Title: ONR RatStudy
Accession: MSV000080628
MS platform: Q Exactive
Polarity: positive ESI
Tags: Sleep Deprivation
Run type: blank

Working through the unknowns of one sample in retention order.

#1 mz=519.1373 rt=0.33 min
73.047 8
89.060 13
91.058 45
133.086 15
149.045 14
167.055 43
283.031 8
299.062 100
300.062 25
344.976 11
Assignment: Likely siloxane background ion. (p = 0.95)

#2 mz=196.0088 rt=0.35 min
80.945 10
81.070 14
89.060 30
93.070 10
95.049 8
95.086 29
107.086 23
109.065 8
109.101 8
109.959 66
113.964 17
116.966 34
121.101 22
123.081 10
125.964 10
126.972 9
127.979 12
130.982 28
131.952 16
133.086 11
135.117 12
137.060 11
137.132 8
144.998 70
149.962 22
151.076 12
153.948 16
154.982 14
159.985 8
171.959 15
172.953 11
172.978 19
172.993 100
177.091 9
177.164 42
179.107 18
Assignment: Likely inorganic or metal-containing ion. This scan alone may not settle the call. (p = 0.78)

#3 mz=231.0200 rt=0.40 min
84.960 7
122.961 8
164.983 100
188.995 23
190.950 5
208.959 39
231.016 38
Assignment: Likely inorganic or metal-containing ion. (p = 0.80)

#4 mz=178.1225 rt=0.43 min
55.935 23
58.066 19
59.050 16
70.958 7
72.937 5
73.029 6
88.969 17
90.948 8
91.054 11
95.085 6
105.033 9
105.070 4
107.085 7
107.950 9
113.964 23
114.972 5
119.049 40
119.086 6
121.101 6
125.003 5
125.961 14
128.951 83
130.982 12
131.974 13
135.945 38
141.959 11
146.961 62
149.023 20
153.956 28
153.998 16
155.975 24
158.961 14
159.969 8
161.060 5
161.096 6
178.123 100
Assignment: Ion formula C11H16NO+; adduct and structure open. This scan alone may not settle the call. Much of the strong signal is not assigned to this ion.

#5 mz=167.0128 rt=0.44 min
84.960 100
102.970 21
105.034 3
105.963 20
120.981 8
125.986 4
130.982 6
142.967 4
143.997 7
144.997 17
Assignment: Likely inorganic or metal-containing ion. (p = 0.80)

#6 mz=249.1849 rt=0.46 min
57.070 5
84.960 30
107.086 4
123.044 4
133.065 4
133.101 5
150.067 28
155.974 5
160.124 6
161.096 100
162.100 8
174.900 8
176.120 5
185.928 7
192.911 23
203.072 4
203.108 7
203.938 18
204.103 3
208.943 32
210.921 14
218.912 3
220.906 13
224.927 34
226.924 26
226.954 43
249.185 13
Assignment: Ion C16H25O2+, likely [M+H]+ of C16H24O2; structure open. Much of the strong signal is not assigned to this ion.

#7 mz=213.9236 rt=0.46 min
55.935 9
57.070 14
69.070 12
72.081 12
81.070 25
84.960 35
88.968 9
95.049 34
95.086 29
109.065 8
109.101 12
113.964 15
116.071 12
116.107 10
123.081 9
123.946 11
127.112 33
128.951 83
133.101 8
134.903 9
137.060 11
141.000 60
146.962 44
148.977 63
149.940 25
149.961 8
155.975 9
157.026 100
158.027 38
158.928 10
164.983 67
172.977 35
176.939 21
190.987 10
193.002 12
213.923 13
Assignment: Likely inorganic or metal-containing ion. This scan alone may not settle the call. (p = 0.78)

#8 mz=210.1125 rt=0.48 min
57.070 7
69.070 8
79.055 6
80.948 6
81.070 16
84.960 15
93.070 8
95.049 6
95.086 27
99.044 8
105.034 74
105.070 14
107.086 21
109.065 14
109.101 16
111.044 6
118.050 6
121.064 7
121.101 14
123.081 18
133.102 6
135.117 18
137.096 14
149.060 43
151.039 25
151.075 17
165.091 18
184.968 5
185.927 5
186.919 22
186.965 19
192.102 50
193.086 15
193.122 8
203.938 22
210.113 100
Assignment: Tentatively N,N-bis(2-hydroxyethyl)benzamide, O=C(c1ccccc1)N(CCO)CCO or a related isomer (C11H15NO3, [M+H]+). (p = 0.50).
Candidates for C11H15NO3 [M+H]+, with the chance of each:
- N,N-bis(2-hydroxyethyl)benzamide, O=C(c1ccccc1)N(CCO)CCO 0.35
- something else 0.65

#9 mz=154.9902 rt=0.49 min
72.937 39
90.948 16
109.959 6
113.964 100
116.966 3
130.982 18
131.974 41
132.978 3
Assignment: Likely inorganic or metal-containing ion. (p = 0.80)

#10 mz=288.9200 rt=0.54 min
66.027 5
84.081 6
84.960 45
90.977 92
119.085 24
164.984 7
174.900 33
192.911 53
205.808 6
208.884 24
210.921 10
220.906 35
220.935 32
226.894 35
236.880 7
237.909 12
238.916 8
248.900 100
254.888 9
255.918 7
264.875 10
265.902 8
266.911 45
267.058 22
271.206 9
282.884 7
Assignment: Likely inorganic or metal-containing ion. (p = 0.80)

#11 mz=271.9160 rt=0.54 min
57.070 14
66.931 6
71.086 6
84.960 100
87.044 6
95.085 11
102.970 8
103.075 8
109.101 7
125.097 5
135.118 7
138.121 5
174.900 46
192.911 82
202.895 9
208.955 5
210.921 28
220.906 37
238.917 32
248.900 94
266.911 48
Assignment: Likely inorganic or metal-containing ion. (p = 0.80)

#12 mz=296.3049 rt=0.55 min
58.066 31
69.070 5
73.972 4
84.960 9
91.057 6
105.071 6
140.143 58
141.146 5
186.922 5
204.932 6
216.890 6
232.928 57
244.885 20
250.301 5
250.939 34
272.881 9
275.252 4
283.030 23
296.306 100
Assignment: Fragments with one fitting formula: 140.143 C9H18N+, 69.070 C5H9+, 58.066 C3H8N+.

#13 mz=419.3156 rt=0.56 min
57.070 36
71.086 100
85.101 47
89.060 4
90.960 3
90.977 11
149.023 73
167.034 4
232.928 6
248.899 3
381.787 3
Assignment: Ion C26H43O4+, likely [M+H]+ of C26H42O4; structure open. (p = 0.97).
Candidates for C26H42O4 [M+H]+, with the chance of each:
- Diisononyl phthalate, CC(C)CCCCCCOC(=O)c1ccccc1C(=O)OCCCCCCC(C)C 0.30
- Bis(3,5,5-trimethylhexyl) phthalate, CC(CCOC(=O)c1ccccc1C(=O)OCCC(C)CC(C)(C)C)CC(C)(C)C 0.05
- bis(2,4-dimethylheptyl) benzene-1,2-dicarboxylate, CCCC(C)CC(C)COC(=O)c1ccccc1C(=O)OCC(C)CC(C)CCC 0.03
- something else 0.62

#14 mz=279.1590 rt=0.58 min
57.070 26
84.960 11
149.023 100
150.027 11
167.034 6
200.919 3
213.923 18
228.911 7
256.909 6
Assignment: Ion C16H23O4+, likely [M+H]+ of C16H22O4; structure open. This scan alone may not settle the call. (p = 0.73).
Candidates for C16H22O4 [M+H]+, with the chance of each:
- Octyl hydrogen phthalate, CCCCCCCCOC(=O)c1ccccc1C(=O)O 0.08
- Diisobutyl phthalate, CC(C)COC(=O)c1ccccc1C(=O)OCC(C)C 0.06
- Dibutyl phthalate, CCCCOC(=O)c1ccccc1C(=O)OCCCC 0.04
- something else 0.82

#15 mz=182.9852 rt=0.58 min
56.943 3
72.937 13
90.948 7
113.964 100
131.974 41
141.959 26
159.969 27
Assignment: Likely inorganic or metal-containing ion. (p = 0.80)

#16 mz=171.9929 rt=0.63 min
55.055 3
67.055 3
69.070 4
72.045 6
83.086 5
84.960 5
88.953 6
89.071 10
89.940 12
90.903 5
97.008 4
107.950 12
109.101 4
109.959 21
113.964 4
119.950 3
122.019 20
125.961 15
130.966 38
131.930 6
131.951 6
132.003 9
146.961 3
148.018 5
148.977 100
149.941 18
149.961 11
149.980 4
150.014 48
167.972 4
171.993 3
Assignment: Likely inorganic or metal-containing ion. This scan alone may not settle the call. (p = 0.78)
